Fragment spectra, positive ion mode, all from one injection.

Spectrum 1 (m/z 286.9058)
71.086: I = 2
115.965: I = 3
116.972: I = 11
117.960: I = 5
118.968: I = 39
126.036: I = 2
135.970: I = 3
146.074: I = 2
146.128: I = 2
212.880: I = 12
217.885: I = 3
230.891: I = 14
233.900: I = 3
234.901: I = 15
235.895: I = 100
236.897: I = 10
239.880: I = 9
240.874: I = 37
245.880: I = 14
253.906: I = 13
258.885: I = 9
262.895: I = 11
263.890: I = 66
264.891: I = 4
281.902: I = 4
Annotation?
Reads as inorganic or metal-containing ion. Estimated probability 0.80. tR 352 s.

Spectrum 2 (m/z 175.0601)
55.055: I = 11 [C4H7+]
57.034: I = 8 [C3H5O+]
61.029: I = 11 [C2H5O2+]
69.034: I = 54 [C4H5O+]
71.049: I = 6 [C4H7O+]
73.029: I = 3
81.034: I = 11 [C5H5O+ (loss of C2H6O4)]
83.049: I = 40 [C5H7O+ (loss of C2H4O4)]
85.029: I = 19 [C4H5O2+ (loss of C3H6O3)]
87.044: I = 14 [C4H7O2+ (loss of C3H4O3)]
92.904: I = 12
99.044: I = 12 [C5H7O2+ (loss of C2H4O3)]
103.039: I = 4
111.044: I = 18 [C6H7O2+ (loss of CH2O2 + H2O)]
116.972: I = 12
118.087: I = 3
129.055: I = 19 [C6H9O3+ (loss of CH2O2)]
133.930: I = 35
147.065: I = 21 [C6H11O4+ (loss of CO)]
151.941: I = 100
158.071: I = 8
169.951: I = 12
175.060: I = 3 [precursor]
What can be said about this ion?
C7H11O5+; most likely C7H10O5 as [M+H]+. No structure assigned. Estimated probability 0.72. tR 353 s.
Ranked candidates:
0.24 O=COC1COC2C(O)COC12 as [M+H]+
0.06 [2-(3,4-dihydroxyoxolan-2-yl)-2-hydroxyethyl] formate, O=COCC(O)C1OCC(O)C1O as [M+H-H2O]+
0.06 3,5,10,11-tetraoxatricyclo[6.2.1.02,6]undecan-7-ol, OC1C2COC(O2)C2OCOC12 as [M+H]+
0.64 none of these

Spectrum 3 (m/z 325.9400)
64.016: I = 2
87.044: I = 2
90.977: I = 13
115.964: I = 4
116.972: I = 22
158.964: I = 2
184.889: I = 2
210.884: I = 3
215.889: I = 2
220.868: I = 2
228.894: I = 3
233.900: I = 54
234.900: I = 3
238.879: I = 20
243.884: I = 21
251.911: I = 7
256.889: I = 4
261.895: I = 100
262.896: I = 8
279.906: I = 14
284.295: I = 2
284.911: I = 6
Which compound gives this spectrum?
Reads as inorganic or metal-containing ion. Estimated probability 0.80. tR 353 s.

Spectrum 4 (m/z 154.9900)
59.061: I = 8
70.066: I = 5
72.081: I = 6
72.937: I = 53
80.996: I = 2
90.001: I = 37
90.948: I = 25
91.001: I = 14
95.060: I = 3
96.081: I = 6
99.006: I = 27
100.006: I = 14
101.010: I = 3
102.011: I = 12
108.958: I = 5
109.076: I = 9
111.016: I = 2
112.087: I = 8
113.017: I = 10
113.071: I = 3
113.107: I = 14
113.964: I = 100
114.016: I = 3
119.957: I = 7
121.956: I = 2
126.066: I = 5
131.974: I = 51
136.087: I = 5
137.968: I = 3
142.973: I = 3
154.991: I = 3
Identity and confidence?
Reads as iron adduct ion (FeC4H7N2O+). Estimated probability 0.93. tR 353 s.

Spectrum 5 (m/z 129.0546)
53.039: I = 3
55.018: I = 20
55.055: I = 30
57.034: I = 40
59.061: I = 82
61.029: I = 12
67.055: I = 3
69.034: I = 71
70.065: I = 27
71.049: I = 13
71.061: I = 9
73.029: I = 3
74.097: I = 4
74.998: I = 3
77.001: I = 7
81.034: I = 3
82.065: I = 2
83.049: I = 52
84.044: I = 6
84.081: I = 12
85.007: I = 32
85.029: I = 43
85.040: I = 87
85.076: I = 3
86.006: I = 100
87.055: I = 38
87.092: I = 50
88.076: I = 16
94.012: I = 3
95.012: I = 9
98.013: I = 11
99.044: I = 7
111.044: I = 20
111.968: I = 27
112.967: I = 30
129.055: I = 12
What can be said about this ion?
Precursor loses H2O to 111.044, CH2O2 to 83.049, C2H4O2 to 69.034, C2H2O3 to 55.055. Small ions: 111.044 C6H7O2+, 99.044 C5H7O2+, 87.055 C3H7N2O+, 85.040 C3H5N2O+, 85.029 C4H5O2+, 84.044 C4H6NO+, 83.049 C5H7O+, 71.061 C3H7N2+, 71.049 C4H7O+, 69.034 C4H5O+, 61.029 C2H5O2+, 59.061 C2H7N2+, 57.034 C3H5O+, 55.055 C4H7+, 55.018 C3H3O+. Formula: undetermined. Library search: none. tR 354 s.

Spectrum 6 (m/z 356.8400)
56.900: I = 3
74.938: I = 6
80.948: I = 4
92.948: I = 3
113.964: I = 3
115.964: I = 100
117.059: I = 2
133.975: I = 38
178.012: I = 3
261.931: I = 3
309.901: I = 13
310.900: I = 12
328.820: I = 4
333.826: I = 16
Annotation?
Reads as inorganic or metal-containing ion. Estimated probability 0.80. tR 355 s.

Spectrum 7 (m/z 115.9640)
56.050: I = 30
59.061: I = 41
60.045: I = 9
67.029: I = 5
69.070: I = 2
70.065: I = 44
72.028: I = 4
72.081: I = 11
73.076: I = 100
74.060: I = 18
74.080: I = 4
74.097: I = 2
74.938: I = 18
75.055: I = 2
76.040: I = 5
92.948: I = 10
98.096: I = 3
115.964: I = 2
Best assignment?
Formula: undetermined. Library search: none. tR 355 s.

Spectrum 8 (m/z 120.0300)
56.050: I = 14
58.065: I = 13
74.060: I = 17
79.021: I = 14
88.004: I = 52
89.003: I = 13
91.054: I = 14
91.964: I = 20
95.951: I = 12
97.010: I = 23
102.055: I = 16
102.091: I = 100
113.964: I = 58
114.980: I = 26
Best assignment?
Precursor loses CH4O to 88.004. Formula: undetermined. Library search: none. tR 355 s.

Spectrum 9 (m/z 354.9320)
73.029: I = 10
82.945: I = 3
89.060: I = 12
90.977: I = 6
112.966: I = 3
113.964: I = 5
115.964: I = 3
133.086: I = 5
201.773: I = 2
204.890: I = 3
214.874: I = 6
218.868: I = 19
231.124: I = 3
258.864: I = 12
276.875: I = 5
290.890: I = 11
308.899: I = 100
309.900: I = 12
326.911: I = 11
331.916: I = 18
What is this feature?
Reads as inorganic or metal-containing ion. Estimated probability 0.80. tR 356 s.

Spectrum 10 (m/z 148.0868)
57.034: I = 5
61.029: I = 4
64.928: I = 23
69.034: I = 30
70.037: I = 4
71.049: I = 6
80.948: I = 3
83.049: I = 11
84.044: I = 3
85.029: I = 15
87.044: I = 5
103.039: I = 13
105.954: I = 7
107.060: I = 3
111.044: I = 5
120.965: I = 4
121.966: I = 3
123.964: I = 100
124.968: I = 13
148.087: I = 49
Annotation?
Best ion formula, uncertain: C8H10N3+. The call may need more than this one scan. Much of the strong signal is not assigned to this ion. tR 357 s.

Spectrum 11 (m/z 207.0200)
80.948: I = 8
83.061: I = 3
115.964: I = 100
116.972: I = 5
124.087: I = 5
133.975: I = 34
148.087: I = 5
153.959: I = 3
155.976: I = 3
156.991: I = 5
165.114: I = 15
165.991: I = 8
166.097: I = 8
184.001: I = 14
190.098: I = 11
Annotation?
Reads as inorganic or metal-containing ion. A better scan would help confirm this. Estimated probability 0.78. tR 357 s.

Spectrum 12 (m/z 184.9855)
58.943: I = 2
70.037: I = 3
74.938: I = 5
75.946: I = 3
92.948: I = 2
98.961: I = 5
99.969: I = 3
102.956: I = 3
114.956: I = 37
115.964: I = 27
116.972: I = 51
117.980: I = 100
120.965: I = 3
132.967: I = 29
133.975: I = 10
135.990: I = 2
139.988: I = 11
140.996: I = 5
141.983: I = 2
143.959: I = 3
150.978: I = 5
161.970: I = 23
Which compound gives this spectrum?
Reads as inorganic or metal-containing ion. Estimated probability 0.80. tR 358 s.

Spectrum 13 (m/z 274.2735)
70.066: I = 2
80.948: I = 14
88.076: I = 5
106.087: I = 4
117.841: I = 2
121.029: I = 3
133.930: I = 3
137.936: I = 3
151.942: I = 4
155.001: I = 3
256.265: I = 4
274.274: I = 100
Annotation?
Best ion formula, uncertain: C16H36NO2+. tR 358 s.

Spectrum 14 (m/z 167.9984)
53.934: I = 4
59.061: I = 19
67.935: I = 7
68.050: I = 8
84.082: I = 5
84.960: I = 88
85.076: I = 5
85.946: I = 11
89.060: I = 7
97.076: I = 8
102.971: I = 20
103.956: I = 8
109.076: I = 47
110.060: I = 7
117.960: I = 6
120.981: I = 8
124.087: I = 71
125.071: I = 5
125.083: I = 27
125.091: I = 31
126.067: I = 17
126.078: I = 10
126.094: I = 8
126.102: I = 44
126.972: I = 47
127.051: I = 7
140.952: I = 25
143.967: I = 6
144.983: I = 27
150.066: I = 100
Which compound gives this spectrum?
Formula: undetermined. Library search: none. tR 360 s.

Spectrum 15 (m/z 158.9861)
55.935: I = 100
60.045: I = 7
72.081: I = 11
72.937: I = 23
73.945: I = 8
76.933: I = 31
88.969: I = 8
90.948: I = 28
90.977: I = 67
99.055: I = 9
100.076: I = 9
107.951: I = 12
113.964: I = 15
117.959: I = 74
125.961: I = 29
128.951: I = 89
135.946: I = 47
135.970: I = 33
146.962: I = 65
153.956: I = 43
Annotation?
Reads as inorganic or metal-containing ion. Estimated probability 0.80. tR 361 s.

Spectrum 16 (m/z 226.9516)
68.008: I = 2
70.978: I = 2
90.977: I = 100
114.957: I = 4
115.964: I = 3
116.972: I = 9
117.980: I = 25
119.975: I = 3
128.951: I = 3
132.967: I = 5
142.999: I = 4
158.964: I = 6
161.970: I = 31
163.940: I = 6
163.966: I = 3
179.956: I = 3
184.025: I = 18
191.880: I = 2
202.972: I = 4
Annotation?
Reads as inorganic or metal-containing ion. Estimated probability 0.80. tR 363 s.

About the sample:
Instrument: Q Exactive
Sample: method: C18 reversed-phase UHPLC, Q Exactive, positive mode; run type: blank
Title: EMP 500 Metabolomics
